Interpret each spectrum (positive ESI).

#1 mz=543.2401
102.055 4
144.076 4
145.050 3
145.061 6 C5H9N2O3+
160.076 100 C10H10NO+
177.102 63 C10H13N2O+
322.128 64
337.281 6
337.335 3
339.155 76
Best ion formula, uncertain: C21H39N2O14+. This ion alone may not settle the call. Retention 1.9 min.

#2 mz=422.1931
84.045 10 C4H6NO+
121.065 3
137.045 3
137.060 3
153.040 8 C4H9O6+
160.076 100 C10H10NO+
177.102 48 C10H13N2O+
260.111 5
322.128 60 C16H20NO6+
339.155 69 C16H23N2O6+
376.202 11
405.173 6
Best ion formula, uncertain: C20H28N3O7+. Retention 1.9 min.

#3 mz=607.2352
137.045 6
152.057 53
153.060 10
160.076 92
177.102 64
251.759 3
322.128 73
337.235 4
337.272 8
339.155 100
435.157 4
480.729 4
The ion is C28H40NaO13+. A better scan would help confirm this. Much of the strong signal is not assigned to this ion. Retention 2.2 min.

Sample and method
Source: Aloiampelos ciliaris
Instrument: Orbitrap Fusion
Material: flower
Setting: botanical garden, adult live plants
Study: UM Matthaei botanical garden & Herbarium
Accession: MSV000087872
